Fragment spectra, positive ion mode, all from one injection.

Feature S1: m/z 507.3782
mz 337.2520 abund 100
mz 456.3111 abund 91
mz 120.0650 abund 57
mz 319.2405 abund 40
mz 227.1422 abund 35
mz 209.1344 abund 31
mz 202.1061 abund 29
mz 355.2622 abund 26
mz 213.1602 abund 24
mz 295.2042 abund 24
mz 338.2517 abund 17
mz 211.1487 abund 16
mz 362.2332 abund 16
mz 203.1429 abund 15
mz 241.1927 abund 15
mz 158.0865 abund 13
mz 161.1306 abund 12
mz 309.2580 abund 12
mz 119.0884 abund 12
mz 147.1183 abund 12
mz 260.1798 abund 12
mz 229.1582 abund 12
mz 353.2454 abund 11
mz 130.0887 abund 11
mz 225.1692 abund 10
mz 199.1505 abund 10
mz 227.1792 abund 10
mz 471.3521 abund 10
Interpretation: Tentative composition C29H51N2O5+. RT = 4.8 min

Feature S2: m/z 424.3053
mz 353.2478 abund 100 "C24H33O2+"
mz 371.2550 abund 33
mz 335.2367 abund 32 "C24H31O+"
mz 307.2425 abund 28 "C23H31+"
mz 243.1369 abund 27
mz 354.2493 abund 15
mz 245.1525 abund 14
mz 271.1696 abund 13
mz 213.1655 abund 13
mz 199.1468 abund 12
mz 253.1580 abund 11
mz 297.1826 abund 11
mz 227.1414 abund 11
mz 197.1323 abund 11 "C15H17+"
mz 145.1007 abund 10 "C11H13+"
mz 317.2262 abund 10
mz 211.1489 abund 10 "C16H19+"
mz 355.2619 abund 9
mz 389.2690 abund 9 "C24H37O4+"
mz 185.1322 abund 9 "C14H17+"
mz 143.0823 abund 9
mz 231.1728 abund 9
mz 336.2410 abund 8
mz 147.1148 abund 8
mz 209.1298 abund 7
mz 325.2496 abund 7
mz 159.1169 abund 7 "C12H15+"
mz 229.1594 abund 7 "C16H21O+"
Interpretation: Likely 3-alpha-7-beta-12-keto, CC(CCC(=O)O)C1CCC2C3C(O)CC4CC(O)CCC4(C)C3CC(=O)C12C (C24H38O5, [M+NH4]+). Class: Steroids and steroid derivatives. RT = 4.9 min.
Possible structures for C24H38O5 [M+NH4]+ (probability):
  3-alpha-7-beta-12-keto, CC(CCC(=O)O)C1CCC2C3C(O)CC4CC(O)CCC4(C)C3CC(=O)C12C 78%
  other 22%

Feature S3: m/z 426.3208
mz 355.2631 abund 100 "C24H35O2+"
mz 337.2522 abund 27 "C24H33O+"
mz 159.1159 abund 21 "C12H15+"
mz 356.2673 abund 20
mz 373.2713 abund 14
mz 145.1013 abund 13 "C11H13+"
mz 173.1328 abund 13 "C13H17+"
mz 213.1649 abund 12
mz 319.2433 abund 11
mz 185.1333 abund 10 "C14H17+"
mz 199.1496 abund 10
mz 161.1334 abund 10 "C12H17+"
mz 195.1366 abund 9
mz 193.1193 abund 9
mz 177.1288 abund 9
mz 135.1163 abund 8 "C10H15+"
mz 147.1173 abund 7 "C11H15+"
mz 133.1001 abund 7
mz 165.1264 abund 7 "C11H17O+"
mz 160.1217 abund 6
mz 338.2576 abund 6
mz 313.2193 abund 6
mz 233.1535 abund 6 "C15H21O2+"
mz 175.1495 abund 6
mz 131.0850 abund 6 "C10H11+"
mz 247.1677 abund 6
mz 261.1874 abund 5
mz 163.1107 abund 5 "C11H15O+"
Interpretation: [M+NH4]+ of C24H40O5; a weak lead is cholic acid, CC(CCC(=O)O)C1CCC2C3C(O)CC4CC(O)CCC4(C)C3CC(O)C12C or something close to it. Class: Steroids and steroid derivatives. A better scan would help confirm this. RT = 5.0 min.
Possible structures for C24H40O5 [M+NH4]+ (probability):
  Muricholic acid, CC(CCC(=O)O)C1CCC2C3C(O)C(O)C4CC(O)CCC4(C)C3CCC12C 25%
  1beta,3alpha,7alpha-Trihydroxy-5beta-cholan-24-oic Acid, CC(CCC(=O)O)C1CCC2C3C(O)CC4CC(O)CC(O)C4(C)C3CCC12C 11%
  1,3,12-Trihydroxycholan-24-oic acid, CC(CCC(=O)O)C1CCC2C3CCC4CC(O)CC(O)C4(C)C3CC(O)C12C 7%
  cholic acid, CC(CCC(=O)O)C1CCC2C3C(O)CC4CC(O)CCC4(C)C3CC(O)C12C 6%
  avicholic acid, CC(CCC(=O)O)C1C(O)CC2C3C(O)CC4CC(O)CCC4(C)C3CCC21C 4%
  other 47%

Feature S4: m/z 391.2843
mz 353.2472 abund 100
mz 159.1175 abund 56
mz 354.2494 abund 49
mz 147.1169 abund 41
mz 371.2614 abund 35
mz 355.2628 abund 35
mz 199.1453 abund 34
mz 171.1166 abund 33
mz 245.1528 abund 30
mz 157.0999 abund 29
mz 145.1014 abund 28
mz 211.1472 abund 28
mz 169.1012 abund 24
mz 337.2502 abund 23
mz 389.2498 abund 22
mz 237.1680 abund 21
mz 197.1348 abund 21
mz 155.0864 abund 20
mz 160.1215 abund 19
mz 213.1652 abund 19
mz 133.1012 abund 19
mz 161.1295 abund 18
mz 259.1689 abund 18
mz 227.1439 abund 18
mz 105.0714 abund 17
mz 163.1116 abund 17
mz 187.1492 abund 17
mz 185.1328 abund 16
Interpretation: Composition C24H39O4+; not identified further. RT = 5.1 min

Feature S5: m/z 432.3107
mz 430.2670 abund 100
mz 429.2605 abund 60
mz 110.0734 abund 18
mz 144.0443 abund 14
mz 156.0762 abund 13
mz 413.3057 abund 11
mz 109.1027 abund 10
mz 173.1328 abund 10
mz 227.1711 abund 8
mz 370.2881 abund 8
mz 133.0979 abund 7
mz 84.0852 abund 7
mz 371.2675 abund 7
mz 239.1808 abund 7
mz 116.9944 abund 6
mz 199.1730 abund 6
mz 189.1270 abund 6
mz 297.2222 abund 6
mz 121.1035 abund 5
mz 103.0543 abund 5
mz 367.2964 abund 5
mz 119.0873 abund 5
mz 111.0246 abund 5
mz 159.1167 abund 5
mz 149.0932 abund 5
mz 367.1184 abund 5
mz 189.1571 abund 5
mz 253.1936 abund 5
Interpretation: Tentative composition C26H42NO4+. Much of the strong signal is not assigned to this ion. RT = 5.1 min

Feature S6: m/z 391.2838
mz 355.2627 abund 100 "C24H35O2+"
mz 145.1012 abund 54 "C11H13+"
mz 213.1642 abund 44 "C16H21+"
mz 147.1158 abund 44 "C11H15+"
mz 159.1173 abund 40 "C12H15+"
mz 199.1477 abund 37 "C15H19+"
mz 337.2521 abund 31 "C24H33O+"
mz 356.2666 abund 31
mz 135.1154 abund 30
mz 319.2440 abund 26
mz 107.0850 abund 24 "C8H11+"
mz 171.1146 abund 23
mz 133.1002 abund 23 "C10H13+"
mz 109.1024 abund 21
mz 173.1305 abund 20
mz 105.0675 abund 20
mz 131.0841 abund 19
mz 201.1631 abund 19 "C15H21+"
mz 215.1742 abund 18
mz 157.1012 abund 18 "C12H13+"
mz 181.1214 abund 16 "C11H17O2+"
mz 389.2446 abund 15
mz 185.1340 abund 15
mz 353.2436 abund 15
mz 163.1137 abund 14
mz 253.1907 abund 14
mz 209.1352 abund 14
mz 261.1891 abund 14
Interpretation: Likely formula C24H38O4 ([M+H]+, ion C24H39O4+). Class: Steroids and steroid derivatives. RT = 5.1 min.
Possible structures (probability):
  CC(CCC(=O)O)C1CCC2C3CC(=O)C4CC(O)CCC4(C)C3CCC12C as [M+H]+ 16%
  3beta,7beta-Dihydroxychol-5-en-24-oic Acid, CC(CCC(=O)O)C1CCC2C3C(O)C=C4CC(O)CCC4(C)C3CCC12C as [M+H]+ 6%
  Muricholic acid, CC(CCC(=O)O)C1CCC2C3C(O)C(O)C4CC(O)CCC4(C)C3CCC12C as [M+H-H2O]+ 4%
  12alpha-hydroxy-3-oxo-5beta-cholan-24-oate, CC(CCC(=O)O)C1CCC2C3CCC4CC(=O)CCC4(C)C3CC(O)C12C as [M+H]+ 4%
  other 70%

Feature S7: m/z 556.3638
mz 166.0861 abund 100 "C9H12NO2+"
mz 120.0817 abund 80 "C8H10N+"
mz 337.2545 abund 26
mz 502.3309 abund 18 "C33H44NO3+"
mz 167.0899 abund 16
mz 121.0849 abund 16
mz 147.1165 abund 15 "C11H15+"
mz 355.2632 abund 13 "C24H35O2+"
mz 159.1192 abund 10
mz 227.1391 abund 10
mz 483.2559 abund 9
mz 199.1457 abund 8
mz 338.2589 abund 8
mz 319.2419 abund 8 "C24H31+"
mz 229.1541 abund 7
mz 173.1350 abund 7
mz 223.1474 abund 7 "C17H19+"
mz 503.3301 abund 7
mz 227.1812 abund 6
mz 211.1477 abund 6 "C16H19+"
mz 225.1672 abund 6
mz 353.2477 abund 6 "C24H33O2+"
mz 149.0603 abund 6 "C9H9O2+"
mz 429.2592 abund 6
mz 105.0688 abund 6
mz 520.3369 abund 6
mz 157.1024 abund 6
mz 281.1947 abund 5 "C13H29O6+"
Interpretation: [M+H]+ of C33H49NO6; a weak lead is Phe-CA, CC(CCC(=O)NC(Cc1ccccc1)C(=O)O)C1CCC2C3C(O)CC4CC(O)CCC4(C)C3CC(O)C12C or something close to it. A better scan would help confirm this. RT = 5.2 min

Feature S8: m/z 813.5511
mz 373.2727 abund 100 "C24H37O3+"
mz 355.2621 abund 61 "C24H35O2+"
mz 409.1610 abund 24
mz 371.2584 abund 22 "C24H35O3+"
mz 374.2781 abund 11
mz 353.2488 abund 8 "C24H33O2+"
mz 372.2621 abund 5
mz 247.1705 abund 5
mz 356.2655 abund 5
mz 387.1793 abund 4 "C22H27O6+"
mz 410.1673 abund 4
Interpretation: Likely formula C24H38O5 ([2M+H]+, ion C48H77O10+). Another ion of the same compound would help confirm this. RT = 5.2 min

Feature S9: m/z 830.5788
mz 373.2731 abund 100 "C24H37O3+"
mz 355.2634 abund 57 "C24H35O2+"
mz 371.2559 abund 21
mz 426.3212 abund 17 "C24H44NO5+"
mz 424.3076 abund 12
mz 353.2480 abund 7 "C24H33O2+"
mz 391.2856 abund 5 "C24H39O4+"
mz 374.2792 abund 5
mz 389.2674 abund 5 "C24H37O4+"
Interpretation: Tentative composition C48H80NO10+. Another ion of the same compound would help confirm this. RT = 5.2 min

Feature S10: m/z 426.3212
mz 355.2631 abund 100 "C24H35O2+"
mz 356.2660 abund 24
mz 199.1488 abund 11 "C15H19+"
mz 373.2745 abund 10 "C24H37O3+"
mz 213.1630 abund 9 "C16H21+"
mz 245.1533 abund 9
mz 227.1772 abund 7
mz 159.1160 abund 6 "C12H15+"
mz 337.2502 abund 6
mz 273.1830 abund 5
mz 254.2023 abund 5
mz 227.1428 abund 5 "C16H19O+"
mz 319.2446 abund 5
mz 185.1304 abund 4
mz 145.1011 abund 4 "C11H13+"
Interpretation: [M+NH4]+ of C24H40O5; a weak lead is cholic acid, CC(CCC(=O)O)C1CCC2C3C(O)CC4CC(O)CCC4(C)C3CC(O)C12C or something close to it. Class: Steroids and steroid derivatives. A better scan would help confirm this. RT = 5.2 min.
Possible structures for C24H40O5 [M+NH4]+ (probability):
  Muricholic acid, CC(CCC(=O)O)C1CCC2C3C(O)C(O)C4CC(O)CCC4(C)C3CCC12C 9%
  cholic acid, CC(CCC(=O)O)C1CCC2C3C(O)CC4CC(O)CCC4(C)C3CC(O)C12C 9%
  CC(C(=O)O)C(C)C1CCC2C3C(O)CC4CC(O)CCC4(C)C3CC(O)C12C 3%
  other 79%

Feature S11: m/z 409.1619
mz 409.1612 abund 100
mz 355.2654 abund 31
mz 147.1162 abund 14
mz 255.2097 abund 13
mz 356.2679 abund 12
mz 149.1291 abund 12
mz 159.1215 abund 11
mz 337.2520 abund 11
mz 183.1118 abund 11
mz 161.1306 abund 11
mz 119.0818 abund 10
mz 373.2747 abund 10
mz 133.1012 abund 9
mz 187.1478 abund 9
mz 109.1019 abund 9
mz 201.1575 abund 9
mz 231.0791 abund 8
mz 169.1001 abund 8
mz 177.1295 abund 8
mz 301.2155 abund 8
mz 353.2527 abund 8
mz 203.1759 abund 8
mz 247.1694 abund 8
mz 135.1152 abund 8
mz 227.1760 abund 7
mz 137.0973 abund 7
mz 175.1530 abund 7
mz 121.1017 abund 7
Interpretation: Tentative composition C22H26NaO6+. RT = 5.3 min

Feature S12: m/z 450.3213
mz 414.2994 abund 100 "C26H40NO3+"
mz 339.2679 abund 97 "C24H35O+"
mz 321.2574 abund 60 "C24H33+"
mz 215.1795 abund 45 "C16H23+"
mz 211.1479 abund 38 "C16H19+"
mz 201.1640 abund 30 "C15H21+"
mz 229.1593 abund 30 "C16H21O+"
mz 340.2714 abund 28
mz 415.3038 abund 26
mz 161.1327 abund 25 "C12H17+"
mz 135.1164 abund 24 "C10H15+"
mz 158.0811 abund 23 "C7H12NO3+ (piece *C(C)CCC(=O)NCC(=O)O)"
mz 147.1168 abund 22 "C11H15+"
mz 213.1638 abund 22 "C16H21+"
mz 159.1172 abund 20 "C12H15+"
mz 229.1947 abund 20 "C17H25+"
mz 227.1790 abund 20 "C17H23+"
mz 133.1011 abund 20 "C10H13+"
mz 243.1748 abund 19 "C17H23O+"
mz 149.1328 abund 18 "C11H17+"
mz 203.1432 abund 17 "C14H19O+"
mz 225.1630 abund 17 "C17H21+"
mz 177.1279 abund 17 "C12H17O+"
mz 187.1487 abund 17 "C14H19+"
mz 173.1325 abund 16 "C13H17+"
mz 107.0856 abund 16 "C8H11+"
mz 175.1478 abund 15 "C13H19+"
mz 322.2592 abund 15
Interpretation: Likely Glycoursodeoxycholic acid, CC(CCC(=O)NCC(=O)O)C1CCC2C3C(O)CC4CC(O)CCC4(C)C3CCC12C (C26H43NO5, [M+H]+). Class: Steroids and steroid derivatives. RT = 5.4 min.
Possible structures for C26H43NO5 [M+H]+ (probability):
  Glycoursodeoxycholic acid, CC(CCC(=O)NCC(=O)O)C1CCC2C3C(O)CC4CC(O)CCC4(C)C3CCC12C 82%
  glycodeoxycholic acid, CC(CCC(=O)NCC(=O)O)C1CCC2C3CCC4CC(O)CCC4(C)C3CC(O)C12C 3%
  other 15%

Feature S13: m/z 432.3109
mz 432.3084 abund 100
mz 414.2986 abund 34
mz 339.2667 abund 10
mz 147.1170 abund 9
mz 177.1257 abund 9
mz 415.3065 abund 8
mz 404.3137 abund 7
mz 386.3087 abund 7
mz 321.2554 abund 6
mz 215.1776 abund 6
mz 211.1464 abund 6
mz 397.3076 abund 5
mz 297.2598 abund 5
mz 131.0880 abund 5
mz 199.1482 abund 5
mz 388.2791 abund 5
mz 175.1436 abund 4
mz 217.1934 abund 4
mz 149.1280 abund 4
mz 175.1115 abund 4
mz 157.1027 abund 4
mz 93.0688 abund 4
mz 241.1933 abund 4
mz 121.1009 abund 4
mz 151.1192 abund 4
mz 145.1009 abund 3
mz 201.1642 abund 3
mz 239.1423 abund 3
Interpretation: Composition C26H42NO4+; not identified further. RT = 5.4 min

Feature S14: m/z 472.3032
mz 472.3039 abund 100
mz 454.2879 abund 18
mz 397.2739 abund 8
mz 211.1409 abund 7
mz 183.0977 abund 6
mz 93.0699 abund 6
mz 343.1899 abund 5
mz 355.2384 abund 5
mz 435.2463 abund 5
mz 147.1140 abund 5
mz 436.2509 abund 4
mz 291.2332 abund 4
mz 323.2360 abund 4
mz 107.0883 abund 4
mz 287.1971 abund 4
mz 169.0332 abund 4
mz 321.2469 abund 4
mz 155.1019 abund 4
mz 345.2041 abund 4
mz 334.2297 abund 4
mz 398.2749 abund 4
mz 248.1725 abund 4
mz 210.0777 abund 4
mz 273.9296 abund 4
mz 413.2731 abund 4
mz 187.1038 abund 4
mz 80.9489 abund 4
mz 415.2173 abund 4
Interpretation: Tentative composition C26H43NNaO5+. RT = 5.4 min

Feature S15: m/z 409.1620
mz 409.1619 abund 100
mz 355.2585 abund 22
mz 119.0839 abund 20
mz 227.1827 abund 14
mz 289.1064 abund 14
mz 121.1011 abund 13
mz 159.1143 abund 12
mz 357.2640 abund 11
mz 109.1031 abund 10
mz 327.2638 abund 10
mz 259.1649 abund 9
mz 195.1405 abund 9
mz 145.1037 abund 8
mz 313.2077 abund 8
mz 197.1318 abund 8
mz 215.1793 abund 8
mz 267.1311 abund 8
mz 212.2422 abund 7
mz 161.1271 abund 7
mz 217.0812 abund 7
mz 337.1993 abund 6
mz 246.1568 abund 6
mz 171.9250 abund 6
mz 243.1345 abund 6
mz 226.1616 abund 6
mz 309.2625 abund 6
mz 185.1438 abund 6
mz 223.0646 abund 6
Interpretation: Tentative composition C22H26NaO6+. RT = 5.4 min

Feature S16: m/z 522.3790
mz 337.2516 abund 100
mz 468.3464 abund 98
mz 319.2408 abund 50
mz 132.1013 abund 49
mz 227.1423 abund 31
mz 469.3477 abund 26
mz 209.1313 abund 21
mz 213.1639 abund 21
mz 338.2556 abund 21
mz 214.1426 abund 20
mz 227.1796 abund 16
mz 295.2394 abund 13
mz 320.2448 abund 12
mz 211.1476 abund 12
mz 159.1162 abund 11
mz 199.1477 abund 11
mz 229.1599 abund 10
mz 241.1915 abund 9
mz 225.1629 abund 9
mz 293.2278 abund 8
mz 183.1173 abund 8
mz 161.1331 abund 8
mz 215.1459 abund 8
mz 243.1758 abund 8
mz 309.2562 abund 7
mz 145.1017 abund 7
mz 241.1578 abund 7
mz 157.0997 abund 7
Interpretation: Composition C30H52NO6+; not identified further. RT = 5.5 min

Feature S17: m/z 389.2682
mz 325.2529 abund 100 "C23H33O+"
mz 147.1173 abund 89 "C11H15+"
mz 145.1002 abund 60 "C11H13+"
mz 199.1479 abund 45 "C15H19+"
mz 213.1637 abund 42 "C16H21+"
mz 161.1308 abund 39
mz 307.2430 abund 33 "C23H31+"
mz 353.2489 abund 31 "C24H33O2+"
mz 159.1170 abund 24 "C12H15+"
mz 211.1475 abund 22 "C16H19+"
mz 185.1336 abund 21
mz 173.1329 abund 21 "C13H17+"
mz 371.2578 abund 21 "C24H35O3+"
mz 197.1311 abund 19
mz 326.2522 abund 16
mz 105.0704 abund 16 "C8H9+"
mz 215.1767 abund 15
mz 335.2368 abund 14 "C24H31O+"
mz 183.1193 abund 14
mz 171.1150 abund 12
mz 133.1031 abund 12
mz 245.1497 abund 11
mz 131.0829 abund 11
mz 295.2062 abund 11 "C21H27O+"
mz 107.0853 abund 10 "C8H11+"
mz 91.0578 abund 9
mz 187.1485 abund 9 "C14H19+"
mz 188.1516 abund 9
Interpretation: Tentatively 3,12-Diketocholanic acid, CC(CCC(=O)O)C1CCC2C3CCC4CC(=O)CCC4(C)C3CC(=O)C12C (C24H36O4, [M+H]+). Class: Steroids and steroid derivatives. RT = 5.7 min.
Possible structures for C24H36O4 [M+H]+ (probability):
  3,12-Diketocholanic acid, CC(CCC(=O)O)C1CCC2C3CCC4CC(=O)CCC4(C)C3CC(=O)C12C 68%
  7,12-Dioxo-5beta-cholan-24-oic acid, CC(CCC(=O)O)C1CCC2C3C(=O)CC4CCCCC4(C)C3CC(=O)C12C 3%
  other 29%

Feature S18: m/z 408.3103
mz 355.2635 abund 100 "C24H35O2+"
mz 356.2652 abund 23
mz 159.1168 abund 14 "C12H15+"
mz 245.1556 abund 13
mz 213.1621 abund 9
mz 353.2484 abund 9
mz 187.1508 abund 9
mz 371.2579 abund 8
mz 131.0841 abund 8
mz 261.1824 abund 7
mz 211.1487 abund 7 "C16H19+"
mz 199.1463 abund 7
mz 254.2026 abund 6
mz 107.0857 abund 6 "C8H11+"
mz 147.1143 abund 6
mz 161.1306 abund 6
mz 337.2513 abund 6 "C24H33O+"
mz 183.1204 abund 6
mz 145.1004 abund 6 "C11H13+"
mz 227.1423 abund 6
mz 319.2398 abund 6
mz 259.1665 abund 6
mz 241.1615 abund 5
mz 373.2732 abund 5 "C24H37O3+"
mz 157.1014 abund 5 "C12H13+"
mz 133.1005 abund 5 "C10H13+"
mz 313.2164 abund 5 "C21H29O2+"
mz 197.1310 abund 4
Interpretation: Likely formula C24H38O4 ([M+NH4]+, ion C24H42NO4+). Class: Steroids and steroid derivatives. A better scan would help confirm this. RT = 5.8 min.
Possible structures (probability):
  7alpha-hydroxy-3-oxo-5beta-cholan-24-oate, CC(CCC(=O)O)C1CCC2C3C(O)CC4CC(=O)CCC4(C)C3CCC12C as [M+NH4]+ 25%
  3a,7k-chenodeoxy-cholic-acid, CC(CCC(=O)O)C1CCC2C3C(=O)CC4CC(O)CCC4(C)C3CCC12C as [M+NH4]+ 11%
  12alpha-hydroxy-3-oxo-5beta-cholan-24-oate, CC(CCC(=O)O)C1CCC2C3CCC4CC(=O)CCC4(C)C3CC(O)C12C as [M+NH4]+ 9%
  CC(CCC(=O)O)C1CCC2C3C(O)CC4CC(N)CCC4(C)C3CC(O)C12C as [M+H]+ 5%
  12-Ketolithocholic acid, CC(CCC(=O)O)C1CCC2C3CCC4CC(O)CCC4(C)C3CC(=O)C12C as [M+NH4]+ 3%
  other 47%

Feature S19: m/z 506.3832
mz 339.2679 abund 100
mz 470.3611 abund 95 "C30H48NO3+"
mz 132.1017 abund 85 "C6H14NO2+"
mz 321.2571 abund 73
mz 471.3647 abund 34
mz 211.1476 abund 32 "C16H19+"
mz 229.1580 abund 30 "C16H21O+"
mz 215.1787 abund 29 "C16H23+"
mz 214.1425 abund 25
mz 340.2695 abund 24
mz 213.1630 abund 22 "C16H21+"
mz 201.1630 abund 21 "C15H21+"
mz 161.1326 abund 20 "C12H17+"
mz 322.2583 abund 20
mz 147.1155 abund 17
mz 159.1158 abund 17 "C12H15+"
mz 133.1024 abund 16
mz 243.1737 abund 15 "C17H23O+"
mz 225.1642 abund 15 "C17H21+"
mz 297.2197 abund 15
mz 257.1887 abund 14
mz 231.1733 abund 13 "C16H23O+"
mz 177.1264 abund 13 "C12H17O+"
mz 227.1792 abund 13 "C17H23+"
mz 149.1324 abund 12 "C11H17+"
mz 203.1426 abund 12 "C14H19O+"
mz 157.1018 abund 12 "C12H13+"
mz 229.1950 abund 11 "C17H25+"
Interpretation: Composition C30H52NO5+; not identified further. Class: Steroids and steroid derivatives. RT = 6.2 min

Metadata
Sample origin: Mus musculus
Acquired on: impact
Sample: extract: methanol-water (1:1); health: healthy; material: caecum tissue; method: C18 RP-UHPLC, Bruker Maxis Impact, positive ESI
Project: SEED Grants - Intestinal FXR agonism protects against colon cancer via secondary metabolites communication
